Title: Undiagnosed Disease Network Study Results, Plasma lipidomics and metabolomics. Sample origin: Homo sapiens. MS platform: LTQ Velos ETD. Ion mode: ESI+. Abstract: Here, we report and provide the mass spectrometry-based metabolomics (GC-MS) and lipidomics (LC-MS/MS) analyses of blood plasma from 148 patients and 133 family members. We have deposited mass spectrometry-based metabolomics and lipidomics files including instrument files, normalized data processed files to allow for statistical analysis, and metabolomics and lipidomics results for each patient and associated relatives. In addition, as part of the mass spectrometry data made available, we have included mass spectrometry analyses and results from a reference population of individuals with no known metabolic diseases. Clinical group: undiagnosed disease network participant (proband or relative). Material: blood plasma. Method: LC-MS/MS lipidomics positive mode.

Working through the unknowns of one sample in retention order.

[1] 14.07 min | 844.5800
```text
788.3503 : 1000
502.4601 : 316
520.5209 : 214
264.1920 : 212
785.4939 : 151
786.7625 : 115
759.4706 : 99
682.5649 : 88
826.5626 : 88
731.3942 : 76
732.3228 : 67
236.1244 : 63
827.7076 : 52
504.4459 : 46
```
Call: Ion formula probably C49H83NO8P+. A better scan would help confirm this. Much of the strong signal is not assigned to this ion.

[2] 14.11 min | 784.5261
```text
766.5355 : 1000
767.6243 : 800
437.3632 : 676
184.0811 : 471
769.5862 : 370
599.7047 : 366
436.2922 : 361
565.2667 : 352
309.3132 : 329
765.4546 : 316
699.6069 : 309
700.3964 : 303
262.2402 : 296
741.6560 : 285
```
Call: Ion formula probably C48H70N3O6+. Another ion of the same compound would help confirm this.

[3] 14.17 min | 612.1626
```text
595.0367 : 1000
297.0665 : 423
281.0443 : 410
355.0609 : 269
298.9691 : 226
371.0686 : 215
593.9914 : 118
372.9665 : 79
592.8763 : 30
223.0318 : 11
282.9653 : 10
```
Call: Likely siloxane background ion. A better scan would help confirm this.

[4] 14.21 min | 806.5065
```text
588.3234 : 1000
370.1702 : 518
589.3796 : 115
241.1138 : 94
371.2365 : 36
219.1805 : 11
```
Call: Likely formula C48H69N3O6 ([M+Na]+, ion C48H69N3NaO6+). Class: Benzene and substituted derivatives. A better scan would help confirm this.
Ranked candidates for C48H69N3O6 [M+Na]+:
- Irganox 3114, CC(C)(C)c1cc(Cn2c(=O)n(Cc3cc(C(C)(C)C)c(O)c(C(C)(C)C)c3)c(=O)n(Cc3cc(C(C)(C)C)c(O)c(C(C)(C)C)c3)c2=O)cc(C(C)(C)C)c1O, p=0.30
- not listed, p=0.70
Peaks:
- m/z 589.3796 C40H49N2O2+
- m/z 588.3234 C38H45NaO4+•

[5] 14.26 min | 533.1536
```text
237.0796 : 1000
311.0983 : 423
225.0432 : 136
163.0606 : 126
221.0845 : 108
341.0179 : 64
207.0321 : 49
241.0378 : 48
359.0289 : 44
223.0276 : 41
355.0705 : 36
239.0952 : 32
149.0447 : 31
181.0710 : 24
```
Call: Tentative formulas, best first: C20H29N4O11S+ (score 0.29, explains 100%).

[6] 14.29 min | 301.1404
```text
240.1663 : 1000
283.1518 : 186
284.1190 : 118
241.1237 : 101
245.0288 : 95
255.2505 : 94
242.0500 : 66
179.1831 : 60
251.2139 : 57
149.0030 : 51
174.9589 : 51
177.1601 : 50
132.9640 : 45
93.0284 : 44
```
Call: Ion formula C16H22NaO4+; adduct and structure open. Another ion of the same compound would help confirm this.

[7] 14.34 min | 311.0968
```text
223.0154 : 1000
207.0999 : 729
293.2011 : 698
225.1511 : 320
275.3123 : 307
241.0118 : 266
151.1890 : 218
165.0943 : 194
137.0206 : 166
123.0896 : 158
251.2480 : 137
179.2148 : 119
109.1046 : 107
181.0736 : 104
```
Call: Likely siloxane background ion. A better scan would help confirm this.

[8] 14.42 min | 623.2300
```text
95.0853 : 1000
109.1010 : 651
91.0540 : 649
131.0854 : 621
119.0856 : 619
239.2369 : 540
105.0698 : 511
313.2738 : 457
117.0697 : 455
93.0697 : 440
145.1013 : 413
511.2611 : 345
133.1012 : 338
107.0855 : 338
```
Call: Low-mass fragments fit 145.1013 C11H13+, 133.1012 C10H13+, 131.0854 C10H11+, 119.0856 C9H11+, 117.0697 C9H9+, 109.1010 C8H13+, 107.0855 C8H11+, 105.0698 C8H9+, 95.0853 C7H11+, 93.0697 C7H9+, 91.0540 C7H7+. Tentative formulas, best first: C34H41O7P2+ (score 0.43, explains 100%); C30H39O14+ (score 0.24, explains 95%); C28H40NaO14+ (score 0.15, explains 95%).

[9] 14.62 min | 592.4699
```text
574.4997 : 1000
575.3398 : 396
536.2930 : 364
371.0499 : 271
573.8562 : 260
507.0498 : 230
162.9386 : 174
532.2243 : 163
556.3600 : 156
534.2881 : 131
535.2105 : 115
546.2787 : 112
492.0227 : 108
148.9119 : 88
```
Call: Ion formula C32H67NO6P+; adduct and structure open. A better scan would help confirm this. Much of the strong signal is not assigned to this ion.

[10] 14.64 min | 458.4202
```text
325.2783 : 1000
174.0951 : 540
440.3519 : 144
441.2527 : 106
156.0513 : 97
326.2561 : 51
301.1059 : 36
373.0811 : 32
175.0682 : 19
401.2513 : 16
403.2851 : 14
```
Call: Ion formula C27H56NO4+; adduct and structure open. A better scan would help confirm this. Much of the strong signal is not assigned to this ion.

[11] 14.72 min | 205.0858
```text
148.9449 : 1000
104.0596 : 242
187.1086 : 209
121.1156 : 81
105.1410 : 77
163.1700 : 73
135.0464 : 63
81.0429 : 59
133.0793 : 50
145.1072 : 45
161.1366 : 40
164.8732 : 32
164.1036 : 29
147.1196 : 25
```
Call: Ion formula probably C12H13O3+. A better scan would help confirm this. Much of the strong signal is not assigned to this ion.

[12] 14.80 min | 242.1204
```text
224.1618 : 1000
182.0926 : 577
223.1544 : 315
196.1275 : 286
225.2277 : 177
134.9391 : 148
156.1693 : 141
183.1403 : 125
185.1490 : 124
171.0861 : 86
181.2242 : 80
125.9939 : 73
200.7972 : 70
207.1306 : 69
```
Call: Ion formula probably C12H20NO2S+. A better scan would help confirm this. Much of the strong signal is not assigned to this ion.

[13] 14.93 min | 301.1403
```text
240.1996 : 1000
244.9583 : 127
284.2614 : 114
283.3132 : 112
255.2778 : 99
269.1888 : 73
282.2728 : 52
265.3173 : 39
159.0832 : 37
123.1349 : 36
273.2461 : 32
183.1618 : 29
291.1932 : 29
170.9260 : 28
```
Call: Ion formula probably C16H22NaO4+. A better scan would help confirm this.

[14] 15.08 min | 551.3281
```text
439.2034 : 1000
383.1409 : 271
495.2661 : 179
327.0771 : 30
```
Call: Tentatively bis(2,4-ditert-butylphenyl) phenyl phosphate, CC(C)(C)c1ccc(OP(=O)(Oc2ccccc2)Oc2ccc(C(C)(C)C)cc2C(C)(C)C)c(C(C)(C)C)c1 (C34H47O4P, [M+H]+). Class: Organic phosphoric acids and derivatives.
Ranked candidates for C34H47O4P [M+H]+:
- bis(2,4-ditert-butylphenyl) phenyl phosphate, CC(C)(C)c1ccc(OP(=O)(Oc2ccccc2)Oc2ccc(C(C)(C)C)cc2C(C)(C)C)c(C(C)(C)C)c1, p=0.55
- not listed, p=0.45
Peaks:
- m/z 495.2661 C30H40O4P+ (loss of C4H8)
- m/z 439.2034 C26H32O4P+
- m/z 383.1409 C22H24O4P+

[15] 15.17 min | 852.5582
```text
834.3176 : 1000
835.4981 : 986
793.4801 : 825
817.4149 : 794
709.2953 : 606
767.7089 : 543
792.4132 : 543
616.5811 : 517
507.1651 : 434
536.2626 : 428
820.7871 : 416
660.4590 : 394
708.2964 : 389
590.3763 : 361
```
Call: Ion formula probably C43H83NO13P+. Another ion of the same compound would help confirm this.

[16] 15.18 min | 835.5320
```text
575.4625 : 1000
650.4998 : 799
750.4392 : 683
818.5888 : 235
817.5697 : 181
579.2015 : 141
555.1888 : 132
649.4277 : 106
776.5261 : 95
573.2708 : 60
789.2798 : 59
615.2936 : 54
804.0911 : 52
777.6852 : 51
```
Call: Ion formula probably C48H76NaO10+.

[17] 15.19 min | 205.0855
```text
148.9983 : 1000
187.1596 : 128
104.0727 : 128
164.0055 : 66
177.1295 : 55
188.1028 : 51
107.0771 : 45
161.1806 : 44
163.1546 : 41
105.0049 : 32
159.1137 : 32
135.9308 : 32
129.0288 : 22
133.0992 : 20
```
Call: Ion formula probably C12H13O3+. A better scan would help confirm this. Much of the strong signal is not assigned to this ion.

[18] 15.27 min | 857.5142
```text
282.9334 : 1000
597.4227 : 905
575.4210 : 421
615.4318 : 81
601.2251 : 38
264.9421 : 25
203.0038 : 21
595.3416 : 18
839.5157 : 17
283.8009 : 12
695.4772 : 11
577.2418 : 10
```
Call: Ion formula probably C43H79NaO13P+. A better scan would help confirm this.

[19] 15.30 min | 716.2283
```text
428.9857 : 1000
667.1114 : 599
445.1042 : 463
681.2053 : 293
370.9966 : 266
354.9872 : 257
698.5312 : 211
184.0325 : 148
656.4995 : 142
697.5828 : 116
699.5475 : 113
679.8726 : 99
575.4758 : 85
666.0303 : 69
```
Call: Likely siloxane background ion. A better scan would help confirm this.

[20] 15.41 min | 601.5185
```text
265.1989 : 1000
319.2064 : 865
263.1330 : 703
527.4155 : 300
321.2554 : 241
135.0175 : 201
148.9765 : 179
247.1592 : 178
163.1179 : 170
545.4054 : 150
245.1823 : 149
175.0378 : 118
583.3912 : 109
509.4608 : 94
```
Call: Ion formula probably C39H69O4+. A better scan would help confirm this. Much of the strong signal is not assigned to this ion.

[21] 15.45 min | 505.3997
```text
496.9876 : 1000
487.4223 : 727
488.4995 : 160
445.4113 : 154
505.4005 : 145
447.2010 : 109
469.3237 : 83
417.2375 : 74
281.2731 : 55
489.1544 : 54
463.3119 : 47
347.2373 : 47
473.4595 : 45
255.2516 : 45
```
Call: Ion formula probably C30H53N2O4+. A better scan would help confirm this. Much of the strong signal is not assigned to this ion.

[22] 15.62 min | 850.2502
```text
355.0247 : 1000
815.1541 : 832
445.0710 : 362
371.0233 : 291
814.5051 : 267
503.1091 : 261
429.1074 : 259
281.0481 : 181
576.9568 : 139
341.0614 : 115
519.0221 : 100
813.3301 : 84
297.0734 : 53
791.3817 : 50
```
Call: Likely siloxane background ion. A better scan would help confirm this.

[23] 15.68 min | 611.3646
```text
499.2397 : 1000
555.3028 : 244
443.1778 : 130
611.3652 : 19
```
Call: Ion formula probably C40H52O3P+. Class: Benzene and substituted derivatives.
Ranked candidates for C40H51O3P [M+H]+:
- CC(C)(C)c1ccc(OP(Oc2ccc(-c3ccccc3)cc2)Oc2ccc(C(C)(C)C)cc2C(C)(C)C)c(C(C)(C)C)c1 (in silico), p=0.10
- not listed, p=0.90
Peaks:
- m/z 611.3652 C40H52O3P+ precursor
- m/z 555.3028 C36H44O3P+ (loss of C4H8)
- m/z 499.2397 C32H36O3P+
- m/z 443.1778 C28H28O3P+

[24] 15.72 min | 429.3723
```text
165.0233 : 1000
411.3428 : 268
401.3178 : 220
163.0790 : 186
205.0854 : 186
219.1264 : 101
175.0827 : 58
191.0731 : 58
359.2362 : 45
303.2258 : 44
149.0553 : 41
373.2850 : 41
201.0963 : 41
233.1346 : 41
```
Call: Ion formula C29H49O2+; adduct and structure open. A better scan would help confirm this. Much of the strong signal is not assigned to this ion.

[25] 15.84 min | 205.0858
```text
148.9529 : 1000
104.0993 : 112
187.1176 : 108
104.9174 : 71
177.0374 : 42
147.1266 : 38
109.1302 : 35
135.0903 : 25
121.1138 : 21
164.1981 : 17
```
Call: Ion formula probably C12H13O3+. A better scan would help confirm this. Much of the strong signal is not assigned to this ion.

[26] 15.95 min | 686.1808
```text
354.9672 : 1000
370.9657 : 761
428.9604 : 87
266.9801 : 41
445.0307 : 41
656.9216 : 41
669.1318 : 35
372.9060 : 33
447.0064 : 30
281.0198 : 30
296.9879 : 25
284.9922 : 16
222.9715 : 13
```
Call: Likely siloxane background ion. A better scan would help confirm this.

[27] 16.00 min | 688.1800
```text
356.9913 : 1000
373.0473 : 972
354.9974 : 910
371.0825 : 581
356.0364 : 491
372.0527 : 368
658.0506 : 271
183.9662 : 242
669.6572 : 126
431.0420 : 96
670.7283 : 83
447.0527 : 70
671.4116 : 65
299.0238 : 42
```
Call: Likely siloxane background ion. A better scan would help confirm this.

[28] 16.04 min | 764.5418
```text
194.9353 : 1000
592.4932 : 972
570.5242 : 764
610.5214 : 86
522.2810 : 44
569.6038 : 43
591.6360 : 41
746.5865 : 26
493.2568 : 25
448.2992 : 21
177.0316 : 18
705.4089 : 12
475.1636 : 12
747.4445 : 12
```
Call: Ion formula probably C40H79NO10P+. A better scan would help confirm this.
Peaks:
- m/z 592.4932 C36H66NO5+
- m/z 570.5242 C38H68NO2+
- m/z 522.2810 C24H45NO9P+

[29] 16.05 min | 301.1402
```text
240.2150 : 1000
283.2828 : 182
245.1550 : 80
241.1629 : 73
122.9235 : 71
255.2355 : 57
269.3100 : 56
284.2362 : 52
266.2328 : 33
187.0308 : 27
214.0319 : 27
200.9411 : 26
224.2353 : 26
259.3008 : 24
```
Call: Ion formula C16H22NaO4+; adduct and structure open. Another ion of the same compound would help confirm this.
